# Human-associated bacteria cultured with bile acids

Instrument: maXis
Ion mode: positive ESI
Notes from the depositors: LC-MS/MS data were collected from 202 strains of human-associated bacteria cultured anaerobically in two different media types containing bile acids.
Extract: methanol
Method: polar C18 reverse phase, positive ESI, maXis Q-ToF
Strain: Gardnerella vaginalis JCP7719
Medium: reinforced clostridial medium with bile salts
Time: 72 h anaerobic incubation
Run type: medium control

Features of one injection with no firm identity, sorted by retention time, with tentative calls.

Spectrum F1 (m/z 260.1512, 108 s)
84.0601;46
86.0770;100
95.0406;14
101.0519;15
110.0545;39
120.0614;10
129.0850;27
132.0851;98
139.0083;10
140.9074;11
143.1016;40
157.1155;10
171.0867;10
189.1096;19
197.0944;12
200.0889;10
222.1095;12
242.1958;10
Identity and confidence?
Formula: undetermined. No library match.

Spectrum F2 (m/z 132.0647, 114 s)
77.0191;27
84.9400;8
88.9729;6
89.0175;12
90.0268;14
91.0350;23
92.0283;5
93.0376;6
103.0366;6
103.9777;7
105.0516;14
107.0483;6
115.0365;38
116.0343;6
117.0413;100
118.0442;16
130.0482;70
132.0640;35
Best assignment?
Tentative composition C5H10NO3+. Possibly formed in the source.

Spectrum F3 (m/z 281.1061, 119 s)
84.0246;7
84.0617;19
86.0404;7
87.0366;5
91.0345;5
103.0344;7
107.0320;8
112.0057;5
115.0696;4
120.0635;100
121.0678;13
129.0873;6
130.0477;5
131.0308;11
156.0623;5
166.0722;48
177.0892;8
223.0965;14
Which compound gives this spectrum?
Probably not a sample metabolite as such: magnesium adduct ion, MgC11H19N3O2S+. Estimated probability 0.56.

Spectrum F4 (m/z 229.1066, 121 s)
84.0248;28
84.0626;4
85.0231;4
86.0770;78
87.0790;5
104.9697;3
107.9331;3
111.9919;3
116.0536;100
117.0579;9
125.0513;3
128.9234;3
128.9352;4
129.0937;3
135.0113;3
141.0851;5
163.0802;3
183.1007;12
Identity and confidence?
Precursor loses CH2O2 to 183.1007. Tentative composition C11H17O5+. Possibly formed in the source. Much of the strong signal is not assigned to this ion.

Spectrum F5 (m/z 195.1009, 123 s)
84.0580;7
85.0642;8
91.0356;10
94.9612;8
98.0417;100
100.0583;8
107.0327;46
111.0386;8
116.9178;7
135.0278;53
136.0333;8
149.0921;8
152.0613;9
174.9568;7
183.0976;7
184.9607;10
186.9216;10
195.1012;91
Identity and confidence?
Tentative composition C11H15O3+. A better scan would help confirm this. Much of the strong signal is not assigned to this ion.

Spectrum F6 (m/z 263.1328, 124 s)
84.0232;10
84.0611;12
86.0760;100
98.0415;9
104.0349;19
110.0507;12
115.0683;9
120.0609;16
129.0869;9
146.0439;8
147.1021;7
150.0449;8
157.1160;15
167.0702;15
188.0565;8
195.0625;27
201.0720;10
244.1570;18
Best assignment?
By mass alone: 147.1021 C7H15O3+. Formula: undetermined. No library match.

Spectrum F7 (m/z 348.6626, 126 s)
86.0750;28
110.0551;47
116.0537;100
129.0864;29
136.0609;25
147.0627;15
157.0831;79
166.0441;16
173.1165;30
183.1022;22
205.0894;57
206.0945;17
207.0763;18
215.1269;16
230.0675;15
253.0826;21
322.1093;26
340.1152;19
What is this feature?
Formula: undetermined. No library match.

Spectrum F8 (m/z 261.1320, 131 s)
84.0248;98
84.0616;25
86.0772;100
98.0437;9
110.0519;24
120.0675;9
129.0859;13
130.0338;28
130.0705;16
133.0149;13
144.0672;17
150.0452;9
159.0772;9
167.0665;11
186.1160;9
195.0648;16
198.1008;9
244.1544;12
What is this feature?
Formula: undetermined. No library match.

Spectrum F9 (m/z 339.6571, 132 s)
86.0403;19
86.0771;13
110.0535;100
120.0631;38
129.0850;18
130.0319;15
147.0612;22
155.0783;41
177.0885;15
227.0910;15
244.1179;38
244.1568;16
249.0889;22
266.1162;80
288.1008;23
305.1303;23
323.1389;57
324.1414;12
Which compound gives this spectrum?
Formula: undetermined. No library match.

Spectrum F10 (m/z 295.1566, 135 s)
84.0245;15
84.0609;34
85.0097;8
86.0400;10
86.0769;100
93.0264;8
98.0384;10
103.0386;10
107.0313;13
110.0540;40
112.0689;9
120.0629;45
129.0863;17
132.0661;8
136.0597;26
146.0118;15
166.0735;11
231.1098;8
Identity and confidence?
By mass alone: 103.0386 C4H7O3+. Formula: undetermined. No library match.

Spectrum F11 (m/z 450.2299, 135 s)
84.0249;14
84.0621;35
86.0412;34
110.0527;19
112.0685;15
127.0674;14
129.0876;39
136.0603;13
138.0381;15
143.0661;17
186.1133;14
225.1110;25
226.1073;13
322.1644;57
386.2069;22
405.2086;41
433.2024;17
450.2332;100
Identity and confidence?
Precursor loses NH3 to 433.2024, CH3NO to 405.2086. Formula: undetermined. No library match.

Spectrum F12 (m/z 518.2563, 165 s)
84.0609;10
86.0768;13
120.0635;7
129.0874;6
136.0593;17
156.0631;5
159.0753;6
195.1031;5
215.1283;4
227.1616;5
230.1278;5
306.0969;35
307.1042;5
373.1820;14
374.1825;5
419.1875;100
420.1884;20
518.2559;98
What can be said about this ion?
Tentative composition C23H37N5NaO7+. A better scan would help confirm this. Estimated probability 0.64.

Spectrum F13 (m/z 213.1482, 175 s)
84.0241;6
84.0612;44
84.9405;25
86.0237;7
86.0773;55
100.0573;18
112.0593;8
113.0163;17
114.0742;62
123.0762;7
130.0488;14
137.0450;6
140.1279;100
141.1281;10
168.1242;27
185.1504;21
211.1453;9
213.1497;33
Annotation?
By mass alone: 141.1281 C9H17O+. Formula: undetermined. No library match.

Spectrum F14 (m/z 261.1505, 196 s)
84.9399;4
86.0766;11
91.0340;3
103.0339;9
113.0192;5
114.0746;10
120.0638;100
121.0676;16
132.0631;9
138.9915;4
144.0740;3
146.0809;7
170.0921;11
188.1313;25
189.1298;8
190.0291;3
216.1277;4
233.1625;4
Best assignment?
Formula: undetermined. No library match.

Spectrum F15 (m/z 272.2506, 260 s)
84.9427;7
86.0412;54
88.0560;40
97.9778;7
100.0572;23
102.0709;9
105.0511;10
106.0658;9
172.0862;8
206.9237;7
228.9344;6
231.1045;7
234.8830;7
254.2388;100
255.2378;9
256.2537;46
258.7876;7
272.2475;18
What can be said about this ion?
Precursor loses H2O to 254.2388. Formula: undetermined. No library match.

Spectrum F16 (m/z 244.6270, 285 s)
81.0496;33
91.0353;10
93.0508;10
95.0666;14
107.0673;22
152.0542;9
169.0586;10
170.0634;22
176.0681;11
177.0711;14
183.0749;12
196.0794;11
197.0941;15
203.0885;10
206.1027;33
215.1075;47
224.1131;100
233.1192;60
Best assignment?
Formula: undetermined. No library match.

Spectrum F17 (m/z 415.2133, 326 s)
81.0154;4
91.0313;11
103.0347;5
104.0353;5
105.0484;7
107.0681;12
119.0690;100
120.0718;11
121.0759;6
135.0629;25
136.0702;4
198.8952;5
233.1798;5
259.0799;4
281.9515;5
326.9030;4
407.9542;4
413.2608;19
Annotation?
Tentative composition C24H31O6+. A better scan would help confirm this.
